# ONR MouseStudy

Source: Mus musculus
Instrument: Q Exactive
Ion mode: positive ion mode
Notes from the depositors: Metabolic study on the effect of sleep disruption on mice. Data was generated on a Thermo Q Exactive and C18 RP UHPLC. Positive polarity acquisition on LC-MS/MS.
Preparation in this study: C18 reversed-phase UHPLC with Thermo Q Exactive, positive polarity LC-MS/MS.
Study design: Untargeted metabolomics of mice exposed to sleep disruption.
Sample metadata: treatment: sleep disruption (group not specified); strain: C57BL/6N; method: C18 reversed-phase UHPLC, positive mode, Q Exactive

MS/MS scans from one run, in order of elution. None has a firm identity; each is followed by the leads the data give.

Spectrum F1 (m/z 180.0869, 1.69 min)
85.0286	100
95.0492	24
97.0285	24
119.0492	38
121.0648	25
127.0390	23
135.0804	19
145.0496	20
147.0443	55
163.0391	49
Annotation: Tentative composition C6H14NO5+. Some main peaks are unassigned, so the spectrum may be mixed.

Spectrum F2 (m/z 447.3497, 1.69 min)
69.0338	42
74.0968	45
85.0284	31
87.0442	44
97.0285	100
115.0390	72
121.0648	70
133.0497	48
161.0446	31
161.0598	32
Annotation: By mass alone: 115.0390 C5H7O3+, 87.0442 C4H7O2+, 85.0284 C4H5O2+, 74.0968 C4H12N+, 69.0338 C4H5O+.

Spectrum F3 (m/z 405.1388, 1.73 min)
95.0491	10	C6H7O+
123.0440	12	C7H7O2+
125.0233	50	C6H5O3+
151.0390	34	C8H7O3+
165.0547	24	C9H9O3+
167.0339	14	C8H7O4+
211.0601	100	C10H11O5+
212.0635	12
229.0707	56	C10H13O6+
243.0862	19	C11H15O6+
Annotation: Tentatively Kingiside, COC(=O)C1=COC(OC2OC(CO)C(O)C(O)C2O)C2C(C)OC(=O)CC12 or a related isomer (C17H24O11, [M+H]+). Likely class: Organooxygen compounds.
Chance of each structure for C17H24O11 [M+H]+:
  Kingiside, COC(=O)C1=COC(OC2OC(CO)C(O)C(O)C2O)C2C(C)OC(=O)CC12 (0.70)
  COC(=O)C1=COC(OC2OC(CO)C(O)C(O)C2O)C(C2CO2)C1CC=O (0.06)
  not listed (0.24)
